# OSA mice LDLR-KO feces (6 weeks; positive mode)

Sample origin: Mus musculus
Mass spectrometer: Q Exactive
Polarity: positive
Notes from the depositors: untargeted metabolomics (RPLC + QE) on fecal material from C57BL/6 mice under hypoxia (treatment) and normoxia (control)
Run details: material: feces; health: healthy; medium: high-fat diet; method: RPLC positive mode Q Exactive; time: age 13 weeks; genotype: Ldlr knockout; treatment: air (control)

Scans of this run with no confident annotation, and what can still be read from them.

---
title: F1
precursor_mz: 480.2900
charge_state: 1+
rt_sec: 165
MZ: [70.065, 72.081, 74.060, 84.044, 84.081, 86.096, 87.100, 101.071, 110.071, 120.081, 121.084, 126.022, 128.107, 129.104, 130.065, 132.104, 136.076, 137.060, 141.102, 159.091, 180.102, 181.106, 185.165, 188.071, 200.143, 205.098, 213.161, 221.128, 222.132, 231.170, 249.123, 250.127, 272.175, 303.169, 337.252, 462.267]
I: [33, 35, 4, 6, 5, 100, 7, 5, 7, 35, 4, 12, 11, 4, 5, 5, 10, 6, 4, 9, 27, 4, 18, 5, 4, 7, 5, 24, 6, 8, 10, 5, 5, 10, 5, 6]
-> By mass alone: 159.091 C10H11N2+, 120.081 C8H10N+, 101.071 C4H9N2O+, 86.096 C5H12N+, 84.081 C5H10N+, 84.044 C4H6NO+, 72.081 C4H10N+, 70.065 C4H8N+. Possible markers: 120.081 (phenylalanine immonium), 86.096 (leucine or isoleucine immonium), 70.065 (proline immonium).

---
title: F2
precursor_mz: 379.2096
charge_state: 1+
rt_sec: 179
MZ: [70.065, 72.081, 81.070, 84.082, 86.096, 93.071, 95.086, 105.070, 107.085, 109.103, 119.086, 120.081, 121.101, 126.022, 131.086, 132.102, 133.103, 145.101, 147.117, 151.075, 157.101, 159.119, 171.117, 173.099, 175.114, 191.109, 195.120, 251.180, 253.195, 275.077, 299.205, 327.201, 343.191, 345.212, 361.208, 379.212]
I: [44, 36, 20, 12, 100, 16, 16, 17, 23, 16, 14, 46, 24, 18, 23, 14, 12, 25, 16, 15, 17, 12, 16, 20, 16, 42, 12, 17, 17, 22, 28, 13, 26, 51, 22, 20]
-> Neutral losses: 2 H2O to 343.191. By mass alone: 171.117 C13H15+, 157.101 C12H13+, 147.117 C11H15+, 145.101 C11H13+, 131.086 C10H11+, 121.101 C9H13+, 120.081 C8H10N+, 119.086 C9H11+, 107.085 C8H11+, 105.070 C8H9+, 95.086 C7H11+, 93.071 C7H9+, 86.096 C5H12N+, 84.082 C5H10N+, 81.070 C6H9+, 72.081 C4H10N+, 70.065 C4H8N+. Possible markers: 120.081 (phenylalanine immonium), 86.096 (leucine or isoleucine immonium), 70.065 (proline immonium).

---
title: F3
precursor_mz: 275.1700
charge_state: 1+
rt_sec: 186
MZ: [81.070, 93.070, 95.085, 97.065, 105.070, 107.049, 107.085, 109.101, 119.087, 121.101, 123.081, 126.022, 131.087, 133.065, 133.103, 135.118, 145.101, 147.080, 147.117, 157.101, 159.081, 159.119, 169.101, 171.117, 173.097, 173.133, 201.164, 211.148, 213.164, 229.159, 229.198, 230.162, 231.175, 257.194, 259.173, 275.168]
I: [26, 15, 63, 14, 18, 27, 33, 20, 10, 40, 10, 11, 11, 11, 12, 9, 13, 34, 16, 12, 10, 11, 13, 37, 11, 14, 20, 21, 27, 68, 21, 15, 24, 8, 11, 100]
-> Unknown.

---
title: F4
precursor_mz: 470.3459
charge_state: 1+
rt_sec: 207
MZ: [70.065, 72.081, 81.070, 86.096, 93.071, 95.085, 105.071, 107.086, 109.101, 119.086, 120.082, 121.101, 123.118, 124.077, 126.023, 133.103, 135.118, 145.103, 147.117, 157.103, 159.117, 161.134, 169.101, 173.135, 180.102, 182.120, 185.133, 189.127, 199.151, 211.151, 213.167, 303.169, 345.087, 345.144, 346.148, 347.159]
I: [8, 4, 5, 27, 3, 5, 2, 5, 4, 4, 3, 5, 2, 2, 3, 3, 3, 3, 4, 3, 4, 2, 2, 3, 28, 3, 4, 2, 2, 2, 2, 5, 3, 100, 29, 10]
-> By mass alone: 107.086 C8H11+, 86.096 C5H12N+, 81.070 C6H9+, 70.065 C4H8N+. Possible markers: 86.096 (leucine or isoleucine immonium).

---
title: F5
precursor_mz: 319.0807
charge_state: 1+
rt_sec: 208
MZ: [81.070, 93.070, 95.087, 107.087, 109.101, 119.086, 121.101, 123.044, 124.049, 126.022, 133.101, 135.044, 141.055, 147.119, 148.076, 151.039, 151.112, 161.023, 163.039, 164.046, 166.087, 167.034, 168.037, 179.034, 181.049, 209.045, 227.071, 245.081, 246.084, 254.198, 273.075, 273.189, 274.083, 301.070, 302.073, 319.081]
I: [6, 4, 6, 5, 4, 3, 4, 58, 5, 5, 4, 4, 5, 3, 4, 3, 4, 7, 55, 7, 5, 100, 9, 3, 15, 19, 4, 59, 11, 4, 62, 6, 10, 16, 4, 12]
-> Tentatively COc1cc(O)c2c(c1)OC(c1ccc(O)c(O)c1)C(O)C2=O (C16H14O7, [M+H]+). Likely class: Flavonoids. Estimated probability 0.56.
Fragment ions: 81.070 = C6H9+; 123.044 = C7H7O2+; 141.055 = C7H9O3+; 161.023 = C9H5O3+; 163.039 = C9H7O3+; 167.034 = C8H7O4+; 181.049 = C9H9O4+; 209.045 = C10H9O5+; 245.081 = C14H13O4+ (C2H2O3 lost); 273.075 = C15H13O5+ (CH2O2 lost); 301.070 = C16H13O6+ (H2O lost); 319.081 = precursor
Possible structures for C16H14O7 [M+H]+ (probability): COc1cc(O)c2c(c1)OC(c1ccc(O)c(O)c1)C(O)C2=O 56%; Cc1c(O)cc2c(c1O)C(=O)C(O)C(c1ccc(O)c(O)c1)O2 11%; Cc1c(O)cc(O)c2c1OC(c1ccc(O)c(O)c1)C(O)C2=O 5%; something else 28%

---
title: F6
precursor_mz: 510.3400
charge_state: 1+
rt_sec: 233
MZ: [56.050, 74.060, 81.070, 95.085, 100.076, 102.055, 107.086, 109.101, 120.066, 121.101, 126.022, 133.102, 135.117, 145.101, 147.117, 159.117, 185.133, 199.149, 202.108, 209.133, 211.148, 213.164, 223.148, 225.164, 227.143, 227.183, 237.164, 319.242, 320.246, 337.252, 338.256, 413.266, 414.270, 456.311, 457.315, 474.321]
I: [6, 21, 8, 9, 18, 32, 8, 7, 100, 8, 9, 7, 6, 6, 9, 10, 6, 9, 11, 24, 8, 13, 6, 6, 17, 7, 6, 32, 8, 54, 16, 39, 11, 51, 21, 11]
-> Likely Thr-CA, CC(O)C(NC(=O)CCC(C)C1CCC2C3C(O)CC4CC(O)CCC4(C)C3CC(O)C12C)C(=O)O or a close isomer (C28H47NO7, [M+H]+). Likely class: Steroids and steroid derivatives. Estimated probability 0.86.
Fragment ions: 56.050 = C3H6N+; 74.060 = C3H8NO+; 81.070 = C6H9+; 95.085 = C7H11+; 100.076 = C5H10NO+; 102.055 = C4H8NO2+; 107.086 = C8H11+; 109.101 = C8H13+; 120.066 = C4H10NO3+; 121.101 = C9H13+; 133.102 = C10H13+; 135.117 = C10H15+; 145.101 = C11H13+; 147.117 = C11H15+; 159.117 = C12H15+; 185.133 = C14H17+; 199.149 = C15H19+; 202.108 = C9H16NO4+; 209.133 = C16H17+; 211.148 = C16H19+; 213.164 = C16H21+; 223.148 = C17H19+; 225.164 = C17H21+; 227.143 = C16H19O+; 237.164 = C18H21+; 413.266 = C26H37O4+ (C2H11NO3 lost); 456.311 = C28H42NO4+ (3 H2O lost); 474.321 = C28H44NO5+ (2 H2O lost)

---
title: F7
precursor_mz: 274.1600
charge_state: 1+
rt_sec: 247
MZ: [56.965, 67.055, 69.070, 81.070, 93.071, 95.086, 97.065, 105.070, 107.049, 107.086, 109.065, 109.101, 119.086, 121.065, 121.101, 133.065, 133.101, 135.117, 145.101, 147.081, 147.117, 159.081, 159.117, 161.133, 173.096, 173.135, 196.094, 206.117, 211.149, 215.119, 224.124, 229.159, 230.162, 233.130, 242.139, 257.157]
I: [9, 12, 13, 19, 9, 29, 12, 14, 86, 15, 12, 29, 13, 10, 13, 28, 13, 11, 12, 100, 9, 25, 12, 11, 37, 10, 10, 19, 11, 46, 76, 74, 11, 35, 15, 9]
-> By mass alone: 135.117 C10H15+, 121.101 C9H13+, 109.101 C8H13+, 107.086 C8H11+, 95.086 C7H11+, 93.071 C7H9+, 81.070 C6H9+, 69.070 C5H9+, 67.055 C5H7+.

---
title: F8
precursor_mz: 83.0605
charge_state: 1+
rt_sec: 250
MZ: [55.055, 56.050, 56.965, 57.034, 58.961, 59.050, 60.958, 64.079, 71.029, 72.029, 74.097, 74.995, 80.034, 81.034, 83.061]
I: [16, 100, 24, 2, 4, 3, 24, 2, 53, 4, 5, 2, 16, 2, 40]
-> The ion is C4H7N2+. A better scan would help confirm this.

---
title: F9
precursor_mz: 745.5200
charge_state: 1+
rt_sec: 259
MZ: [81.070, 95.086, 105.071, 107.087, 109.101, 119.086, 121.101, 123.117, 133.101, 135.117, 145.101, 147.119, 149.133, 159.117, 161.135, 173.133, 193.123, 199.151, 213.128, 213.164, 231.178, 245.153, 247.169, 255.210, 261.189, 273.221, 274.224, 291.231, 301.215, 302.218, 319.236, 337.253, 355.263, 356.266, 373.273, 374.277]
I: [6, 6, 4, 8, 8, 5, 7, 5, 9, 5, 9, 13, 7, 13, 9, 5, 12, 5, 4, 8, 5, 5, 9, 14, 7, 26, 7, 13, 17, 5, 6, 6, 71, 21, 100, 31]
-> By mass alone: 159.117 C12H15+, 149.133 C11H17+, 145.101 C11H13+, 135.117 C10H15+, 133.101 C10H13+, 121.101 C9H13+, 109.101 C8H13+, 95.086 C7H11+, 81.070 C6H9+.

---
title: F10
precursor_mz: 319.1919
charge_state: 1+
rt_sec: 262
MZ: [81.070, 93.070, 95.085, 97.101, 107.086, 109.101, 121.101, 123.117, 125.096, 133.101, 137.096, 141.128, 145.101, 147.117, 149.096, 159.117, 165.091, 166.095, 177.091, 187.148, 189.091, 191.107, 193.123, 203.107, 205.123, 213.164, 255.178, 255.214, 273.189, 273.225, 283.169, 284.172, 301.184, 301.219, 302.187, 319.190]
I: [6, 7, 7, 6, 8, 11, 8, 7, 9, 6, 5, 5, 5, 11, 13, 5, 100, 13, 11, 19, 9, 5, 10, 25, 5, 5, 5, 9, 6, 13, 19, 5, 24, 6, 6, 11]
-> C19H27O4+; most likely C19H26O4 as [M+H]+. No structure assigned. Estimated probability 0.82.
Fragment ions: 81.070 = C6H9+; 93.070 = C7H9+; 95.085 = C7H11+; 97.101 = C7H13+; 107.086 = C8H11+; 109.101 = C8H13+; 121.101 = C9H13+; 123.117 = C9H15+; 125.096 = C8H13O+; 133.101 = C10H13+; 137.096 = C9H13O+; 141.128 = C9H17O+; 145.101 = C11H13+; 147.117 = C11H15+; 149.096 = C10H13O+; 159.117 = C12H15+; 165.091 = C10H13O2+; 177.091 = C11H13O2+; 187.148 = C14H19+; 189.091 = C12H13O2+; 191.107 = C12H15O2+; 193.123 = C12H17O2+; 203.107 = C13H15O2+; 205.123 = C13H17O2+; 213.164 = C16H21+; 283.169 = C19H23O2+ (2 H2O lost); 319.190 = precursor
Possible structures for C19H26O4 [M+H]+ (probability): Cc1c(C)c2c(c(C)c1O)C=CC(C)(CCCC(C)C(=O)O)O2 (in silico) 12%; something else 88%

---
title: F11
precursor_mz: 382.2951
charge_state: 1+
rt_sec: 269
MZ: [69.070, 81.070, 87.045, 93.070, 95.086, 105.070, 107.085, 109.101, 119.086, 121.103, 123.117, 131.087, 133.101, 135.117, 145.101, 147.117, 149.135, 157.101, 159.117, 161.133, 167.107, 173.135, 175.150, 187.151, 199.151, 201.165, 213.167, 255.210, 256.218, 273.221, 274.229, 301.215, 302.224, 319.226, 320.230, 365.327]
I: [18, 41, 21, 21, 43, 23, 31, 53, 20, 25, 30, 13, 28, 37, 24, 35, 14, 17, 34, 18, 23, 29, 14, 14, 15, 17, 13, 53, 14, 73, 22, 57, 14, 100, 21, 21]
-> Candidate ion formulas, none certain: C22H40NO4+ (score 0.63, explains 88%). If C22H40NO4+: fragment formulas: 319.226 C20H31O3+, 301.215 C20H29O2+, 273.221 C19H29O+, 255.210 C19H27+, 201.165 C15H21+, 167.107 C10H15O2+, 161.133 C12H17+, 159.117 C12H15+, 157.101 C12H13+, 147.117 C11H15+, 145.101 C11H13+, 135.117 C10H15+, 133.101 C10H13+, 123.117 C9H15+, 119.086 C9H11+, 109.101 C8H13+, 107.085 C8H11+, 105.070 C8H9+, 95.086 C7H11+, 93.070 C7H9+, 87.045 C4H7O2+, 81.070 C6H9+, 69.070 C5H9+. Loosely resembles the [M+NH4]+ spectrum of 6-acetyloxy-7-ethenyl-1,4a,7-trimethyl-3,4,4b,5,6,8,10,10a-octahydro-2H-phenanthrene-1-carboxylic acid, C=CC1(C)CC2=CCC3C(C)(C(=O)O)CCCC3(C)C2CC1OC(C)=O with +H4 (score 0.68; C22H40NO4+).

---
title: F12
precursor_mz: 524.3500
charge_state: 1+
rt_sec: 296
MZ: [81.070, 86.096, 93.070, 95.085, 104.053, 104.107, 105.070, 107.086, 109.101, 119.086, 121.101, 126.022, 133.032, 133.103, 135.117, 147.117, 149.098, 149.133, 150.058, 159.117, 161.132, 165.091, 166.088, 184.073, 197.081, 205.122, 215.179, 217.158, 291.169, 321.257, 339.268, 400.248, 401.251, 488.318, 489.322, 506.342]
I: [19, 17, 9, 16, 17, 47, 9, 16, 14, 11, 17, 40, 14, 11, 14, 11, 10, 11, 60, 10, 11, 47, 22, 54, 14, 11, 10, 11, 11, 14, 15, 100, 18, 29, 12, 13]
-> Neutral losses: H2O to 506.342. By mass alone: 161.132 C12H17+, 159.117 C12H15+, 149.133 C11H17+, 147.117 C11H15+, 135.117 C10H15+, 121.101 C9H13+, 119.086 C9H11+, 109.101 C8H13+, 107.086 C8H11+, 105.070 C8H9+, 104.107 C5H14NO+, 95.085 C7H11+, 93.070 C7H9+, 86.096 C5H12N+, 81.070 C6H9+. Possible markers: 104.107 (choline).

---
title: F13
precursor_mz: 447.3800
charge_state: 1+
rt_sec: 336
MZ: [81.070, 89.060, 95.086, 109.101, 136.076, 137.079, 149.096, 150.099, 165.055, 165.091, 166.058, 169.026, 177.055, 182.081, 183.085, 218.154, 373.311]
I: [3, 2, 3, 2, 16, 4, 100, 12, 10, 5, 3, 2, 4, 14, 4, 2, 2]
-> C29H51O3+; most likely C29H50O3 as [M+H]+. No structure assigned. Estimated probability 0.73.
Fragment ions: 149.096 = C10H13O+; 165.055 = C9H9O3+; 165.091 = C10H13O2+
Possible structures for C29H50O3 [M+H]+ (probability): Tocopherylquinone, CC1=C(C)C(=O)C(CCC(C)(O)CCCC(C)CCCC(C)CCCC(C)C)=C(C)C1=O 26%; 13-hydroxy-alpha-tocopherol, Cc1c(C)c2c(c(C)c1O)CCC(C)(CCCC(C)CCCC(C)CCCC(C)CO)O2 15%; Cc1c(C)c2c(c(C)c1O)CCC(C)(CCCC(C)CCCC(C)CCCC(C)(C)O)O2 8%; Cc1c(C)c2c(c(C)c1O)CCC(C)(CCCC(C)CCCC(C)CCC(O)C(C)C)O2 4%; something else 47%

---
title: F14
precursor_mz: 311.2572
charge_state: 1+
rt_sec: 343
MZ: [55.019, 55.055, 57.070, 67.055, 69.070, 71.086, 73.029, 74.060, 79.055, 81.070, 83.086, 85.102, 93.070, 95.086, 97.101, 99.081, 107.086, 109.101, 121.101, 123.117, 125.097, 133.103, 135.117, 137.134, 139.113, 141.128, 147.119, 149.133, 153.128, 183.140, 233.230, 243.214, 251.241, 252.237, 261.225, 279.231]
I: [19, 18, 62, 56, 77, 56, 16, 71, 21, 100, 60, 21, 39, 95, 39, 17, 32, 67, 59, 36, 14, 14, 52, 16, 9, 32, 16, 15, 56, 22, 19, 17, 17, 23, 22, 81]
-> Probably FA 18:2;O methyl ester, C19H34O3, as [M+H]+. Estimated probability 0.75.
Fragment ions: 55.019 = C3H3O+; 55.055 = C4H7+; 57.070 = C4H9+; 67.055 = C5H7+; 69.070 = C5H9+; 71.086 = C5H11+; 73.029 = C3H5O2+; 79.055 = C6H7+; 81.070 = C6H9+; 83.086 = C6H11+; 85.102 = C6H13+; 93.070 = C7H9+; 95.086 = C7H11+; 97.101 = C7H13+; 99.081 = C6H11O+; 107.086 = C8H11+; 109.101 = C8H13+; 121.101 = C9H13+; 123.117 = C9H15+; 125.097 = C8H13O+; 135.117 = C10H15+; 141.128 = C9H17O+; 149.133 = C11H17+; 153.128 = C10H17O+; 279.231 = C18H31O2+ (CH4O lost)

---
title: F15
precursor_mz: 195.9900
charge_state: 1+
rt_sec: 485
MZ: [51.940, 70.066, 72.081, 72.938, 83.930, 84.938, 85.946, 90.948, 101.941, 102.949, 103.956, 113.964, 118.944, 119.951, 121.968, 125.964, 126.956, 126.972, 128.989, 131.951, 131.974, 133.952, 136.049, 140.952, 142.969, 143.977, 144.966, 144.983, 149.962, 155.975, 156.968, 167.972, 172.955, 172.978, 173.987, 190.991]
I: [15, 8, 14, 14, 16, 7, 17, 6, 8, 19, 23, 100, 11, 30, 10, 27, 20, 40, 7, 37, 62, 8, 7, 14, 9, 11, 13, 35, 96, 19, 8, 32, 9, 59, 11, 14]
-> Reads as inorganic or metal-containing ion. Estimated probability 0.80.

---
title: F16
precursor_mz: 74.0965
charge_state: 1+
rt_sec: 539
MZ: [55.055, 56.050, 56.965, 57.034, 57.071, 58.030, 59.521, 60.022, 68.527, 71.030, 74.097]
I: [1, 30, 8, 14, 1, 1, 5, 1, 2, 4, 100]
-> Ion formula probably C4H12N+.

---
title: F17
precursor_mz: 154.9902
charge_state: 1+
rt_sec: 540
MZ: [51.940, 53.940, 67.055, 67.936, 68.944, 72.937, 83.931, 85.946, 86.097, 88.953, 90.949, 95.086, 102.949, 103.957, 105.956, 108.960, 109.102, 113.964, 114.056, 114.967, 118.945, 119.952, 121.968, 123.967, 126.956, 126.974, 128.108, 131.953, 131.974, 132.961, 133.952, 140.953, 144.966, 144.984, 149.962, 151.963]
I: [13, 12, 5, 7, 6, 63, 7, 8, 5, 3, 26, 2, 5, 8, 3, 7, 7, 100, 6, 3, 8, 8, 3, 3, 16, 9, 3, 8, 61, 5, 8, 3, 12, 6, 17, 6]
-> Reads as inorganic or metal-containing ion. Estimated probability 0.80.
